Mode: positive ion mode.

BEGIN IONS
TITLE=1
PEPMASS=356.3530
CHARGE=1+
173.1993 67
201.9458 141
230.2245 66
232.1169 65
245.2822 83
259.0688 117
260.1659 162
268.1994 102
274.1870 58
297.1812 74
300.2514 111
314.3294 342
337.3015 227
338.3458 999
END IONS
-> Tentative composition C22H46NO2+. Some main peaks are unassigned, so the spectrum may be mixed. RT = 13.2 min

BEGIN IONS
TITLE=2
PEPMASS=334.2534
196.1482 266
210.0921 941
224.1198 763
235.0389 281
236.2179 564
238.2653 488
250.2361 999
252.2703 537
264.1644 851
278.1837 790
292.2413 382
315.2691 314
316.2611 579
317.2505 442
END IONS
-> The ion is C24H32N+. This scan alone may not settle the call. Some main peaks are unassigned, so the spectrum may be mixed. RT = 13.5 min

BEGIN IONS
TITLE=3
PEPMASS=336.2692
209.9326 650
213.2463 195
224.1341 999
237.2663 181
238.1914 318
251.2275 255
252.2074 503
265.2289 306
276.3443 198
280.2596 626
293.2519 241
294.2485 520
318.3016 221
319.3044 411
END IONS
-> The ion is C24H34N+. This scan alone may not settle the call. Some main peaks are unassigned, so the spectrum may be mixed. RT = 13.7 min

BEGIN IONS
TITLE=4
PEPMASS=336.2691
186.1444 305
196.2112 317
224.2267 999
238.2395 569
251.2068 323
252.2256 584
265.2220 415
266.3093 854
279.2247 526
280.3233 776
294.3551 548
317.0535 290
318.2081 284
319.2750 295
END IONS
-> The ion is C24H34N+. This scan alone may not settle the call. Some main peaks are unassigned, so the spectrum may be mixed. RT = 13.6 min

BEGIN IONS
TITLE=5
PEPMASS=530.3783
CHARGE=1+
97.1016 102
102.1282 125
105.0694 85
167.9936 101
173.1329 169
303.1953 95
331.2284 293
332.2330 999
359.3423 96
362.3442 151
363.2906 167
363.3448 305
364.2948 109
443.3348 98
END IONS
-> By mass alone: 173.1329 C13H17+, 105.0694 C8H9+, 102.1282 C6H16N+, 97.1016 C7H13+. No confident formula. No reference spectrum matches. RT = 13.2 min

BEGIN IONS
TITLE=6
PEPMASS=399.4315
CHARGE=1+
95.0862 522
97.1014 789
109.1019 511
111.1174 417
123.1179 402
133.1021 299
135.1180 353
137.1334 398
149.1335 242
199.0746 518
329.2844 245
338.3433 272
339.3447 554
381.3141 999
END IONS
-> By mass alone: 111.1174 C8H15+, 109.1019 C8H13+, 97.1014 C7H13+, 95.0862 C7H11+. No confident formula. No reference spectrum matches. RT = 13.6 min

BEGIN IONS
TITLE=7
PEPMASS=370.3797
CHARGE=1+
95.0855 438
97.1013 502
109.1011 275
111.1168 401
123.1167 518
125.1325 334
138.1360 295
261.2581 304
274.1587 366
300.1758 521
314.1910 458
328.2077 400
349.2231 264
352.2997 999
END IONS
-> By mass alone: 125.1325 C9H17+, 123.1167 C9H15+, 111.1168 C8H15+, 97.1013 C7H13+, 95.0855 C7H11+. No confident formula. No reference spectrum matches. RT = 13.5 min

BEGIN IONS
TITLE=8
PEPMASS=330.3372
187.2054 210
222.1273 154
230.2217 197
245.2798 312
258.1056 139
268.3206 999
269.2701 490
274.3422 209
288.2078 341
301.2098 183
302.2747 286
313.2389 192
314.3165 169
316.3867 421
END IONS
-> Tentative composition C20H44NO2+. Some main peaks are unassigned, so the spectrum may be mixed. RT = 13.5 min

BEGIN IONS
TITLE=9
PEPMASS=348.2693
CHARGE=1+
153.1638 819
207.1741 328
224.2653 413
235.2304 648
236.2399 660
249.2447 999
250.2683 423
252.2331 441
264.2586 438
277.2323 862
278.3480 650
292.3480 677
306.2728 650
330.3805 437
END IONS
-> By mass alone: 153.1638 C11H21+. No confident formula. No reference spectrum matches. RT = 13.3 min

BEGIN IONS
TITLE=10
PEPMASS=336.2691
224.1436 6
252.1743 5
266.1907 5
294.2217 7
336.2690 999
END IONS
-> Losses from the precursor: C3H6 to 294.2217. Ion C24H34N+, likely [M+H]+ of C24H33N; structure open. RT = 13.5 min

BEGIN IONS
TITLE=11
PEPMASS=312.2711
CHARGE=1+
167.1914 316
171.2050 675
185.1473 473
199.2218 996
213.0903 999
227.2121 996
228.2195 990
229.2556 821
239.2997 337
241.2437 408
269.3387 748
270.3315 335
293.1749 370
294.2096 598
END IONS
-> No confident formula. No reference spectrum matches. RT = 13.2 min

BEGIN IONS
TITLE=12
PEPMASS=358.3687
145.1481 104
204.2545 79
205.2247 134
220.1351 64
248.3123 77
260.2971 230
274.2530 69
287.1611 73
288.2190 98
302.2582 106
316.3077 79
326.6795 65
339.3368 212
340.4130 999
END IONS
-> Tentative composition C22H48NO2+. Some main peaks are unassigned, so the spectrum may be mixed. RT = 13.2 min

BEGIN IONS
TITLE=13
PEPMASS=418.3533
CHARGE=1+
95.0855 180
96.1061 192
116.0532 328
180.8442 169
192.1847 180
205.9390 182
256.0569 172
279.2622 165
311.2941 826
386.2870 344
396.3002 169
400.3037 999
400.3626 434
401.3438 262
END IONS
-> By mass alone: 95.0855 C7H11+. No confident formula. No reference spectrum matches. RT = 13.3 min

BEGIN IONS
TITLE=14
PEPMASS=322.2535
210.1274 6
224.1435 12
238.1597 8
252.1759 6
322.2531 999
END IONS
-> Ion C23H32N+, likely [M+H]+ of C23H31N; structure open. RT = 13.0 min

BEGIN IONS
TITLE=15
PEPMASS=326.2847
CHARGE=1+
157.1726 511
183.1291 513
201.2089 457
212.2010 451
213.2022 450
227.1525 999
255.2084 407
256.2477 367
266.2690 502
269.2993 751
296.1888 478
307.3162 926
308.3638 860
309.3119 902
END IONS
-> Tentative composition C23H36N+. This scan alone may not settle the call. Some main peaks are unassigned, so the spectrum may be mixed. RT = 13.5 min

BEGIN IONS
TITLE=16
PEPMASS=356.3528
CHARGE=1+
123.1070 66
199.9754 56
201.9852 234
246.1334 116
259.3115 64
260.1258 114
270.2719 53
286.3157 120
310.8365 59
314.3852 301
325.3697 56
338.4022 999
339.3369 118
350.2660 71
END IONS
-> Tentative composition C22H46NO2+. Some main peaks are unassigned, so the spectrum may be mixed. RT = 13.3 min

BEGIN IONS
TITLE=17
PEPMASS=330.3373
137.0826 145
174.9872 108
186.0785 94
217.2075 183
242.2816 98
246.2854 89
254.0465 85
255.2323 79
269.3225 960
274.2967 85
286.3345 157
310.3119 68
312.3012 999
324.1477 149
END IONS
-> Tentative composition C20H44NO2+. RT = 13.0 min

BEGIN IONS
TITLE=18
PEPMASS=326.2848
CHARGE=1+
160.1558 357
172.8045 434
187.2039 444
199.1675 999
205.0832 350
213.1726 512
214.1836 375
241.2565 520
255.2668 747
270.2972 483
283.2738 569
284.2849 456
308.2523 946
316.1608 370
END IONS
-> Tentative composition C23H36N+. This scan alone may not settle the call. Some main peaks are unassigned, so the spectrum may be mixed. RT = 13.7 min

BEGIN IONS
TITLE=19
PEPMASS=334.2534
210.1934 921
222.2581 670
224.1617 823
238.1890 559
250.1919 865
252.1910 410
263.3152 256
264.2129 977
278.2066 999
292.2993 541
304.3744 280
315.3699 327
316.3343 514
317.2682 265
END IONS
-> The ion is C24H32N+. This scan alone may not settle the call. Some main peaks are unassigned, so the spectrum may be mixed. RT = 13.3 min

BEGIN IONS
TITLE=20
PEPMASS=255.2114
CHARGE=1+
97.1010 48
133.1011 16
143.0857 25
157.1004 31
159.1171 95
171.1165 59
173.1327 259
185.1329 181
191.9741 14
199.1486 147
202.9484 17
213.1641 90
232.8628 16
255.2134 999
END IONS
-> Losses from the precursor: C3H6 to 213.1641, C4H8 to 199.1486. Ranked ion formulas (unconfirmed): C19H27+ (score 0.83, explains 77%). Under C19H27+: fragments: 185.1329 C14H17+, 173.1327 C13H17+. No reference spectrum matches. RT = 13.1 min

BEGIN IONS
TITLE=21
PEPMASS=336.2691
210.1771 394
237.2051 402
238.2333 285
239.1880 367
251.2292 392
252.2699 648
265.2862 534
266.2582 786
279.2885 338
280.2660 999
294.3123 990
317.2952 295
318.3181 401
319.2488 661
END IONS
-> Tentative composition C24H34N+. This scan alone may not settle the call. Some main peaks are unassigned, so the spectrum may be mixed. RT = 13.3 min

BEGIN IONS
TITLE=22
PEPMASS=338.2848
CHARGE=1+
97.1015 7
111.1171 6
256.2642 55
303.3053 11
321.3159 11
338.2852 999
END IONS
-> By mass alone: 111.1171 C8H15+, 97.1015 C7H13+. No confident formula. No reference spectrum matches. RT = 13.5 min

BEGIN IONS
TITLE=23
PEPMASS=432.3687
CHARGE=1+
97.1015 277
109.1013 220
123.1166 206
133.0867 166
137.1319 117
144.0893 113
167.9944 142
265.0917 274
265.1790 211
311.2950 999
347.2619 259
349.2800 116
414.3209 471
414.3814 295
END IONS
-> Fragments: 311.2950 C20H39O2+, 97.1015 C7H13+. Tentative composition C24H50NO5+. RT = 13.7 min

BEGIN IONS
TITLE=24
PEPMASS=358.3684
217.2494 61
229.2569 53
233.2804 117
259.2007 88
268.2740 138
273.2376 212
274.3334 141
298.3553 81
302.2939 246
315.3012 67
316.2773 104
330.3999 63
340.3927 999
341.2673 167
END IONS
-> Tentative composition C22H48NO2+. Some main peaks are unassigned, so the spectrum may be mixed. RT = 13.3 min

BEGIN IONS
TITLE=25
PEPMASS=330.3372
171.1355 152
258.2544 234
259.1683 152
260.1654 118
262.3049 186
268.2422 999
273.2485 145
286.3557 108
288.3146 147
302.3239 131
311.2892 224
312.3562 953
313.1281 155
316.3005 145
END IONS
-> Tentative composition C20H44NO2+. Some main peaks are unassigned, so the spectrum may be mixed. RT = 13.4 min

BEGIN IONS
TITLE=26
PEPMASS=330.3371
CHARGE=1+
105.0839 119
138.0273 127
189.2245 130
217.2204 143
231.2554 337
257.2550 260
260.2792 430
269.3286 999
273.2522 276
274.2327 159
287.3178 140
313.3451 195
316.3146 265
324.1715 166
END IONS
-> Tentative composition C20H44NO2+. Some main peaks are unassigned, so the spectrum may be mixed. RT = 13.2 min

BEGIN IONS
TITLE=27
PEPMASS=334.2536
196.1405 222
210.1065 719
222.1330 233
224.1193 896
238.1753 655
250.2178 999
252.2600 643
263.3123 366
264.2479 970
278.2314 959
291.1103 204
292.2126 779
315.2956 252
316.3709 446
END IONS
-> The ion is C24H32N+. This scan alone may not settle the call. Some main peaks are unassigned, so the spectrum may be mixed. RT = 13.2 min

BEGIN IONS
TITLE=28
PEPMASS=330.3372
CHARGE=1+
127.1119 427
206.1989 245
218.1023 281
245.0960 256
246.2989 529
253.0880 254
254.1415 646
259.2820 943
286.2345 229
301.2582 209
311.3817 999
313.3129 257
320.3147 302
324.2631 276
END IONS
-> Tentative composition C20H44NO2+. Some main peaks are unassigned, so the spectrum may be mixed. RT = 13.7 min

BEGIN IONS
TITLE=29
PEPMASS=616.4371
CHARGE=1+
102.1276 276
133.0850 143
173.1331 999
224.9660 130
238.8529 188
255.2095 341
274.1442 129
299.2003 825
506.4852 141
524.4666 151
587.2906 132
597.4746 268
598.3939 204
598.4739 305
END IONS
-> By mass alone: 173.1331 C13H17+, 102.1276 C6H16N+. No confident formula. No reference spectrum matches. RT = 13.4 min

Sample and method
Source: Homo sapiens
Mass spectrometer: LTQ Orbitrap Velos
Study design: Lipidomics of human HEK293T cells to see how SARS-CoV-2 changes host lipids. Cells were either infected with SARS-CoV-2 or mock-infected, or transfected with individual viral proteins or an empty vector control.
Material: cells
Treatment: viral protein NSP5 C145A mutant plasmid
Time: 48 h
Strain: HEK293T
Dataset: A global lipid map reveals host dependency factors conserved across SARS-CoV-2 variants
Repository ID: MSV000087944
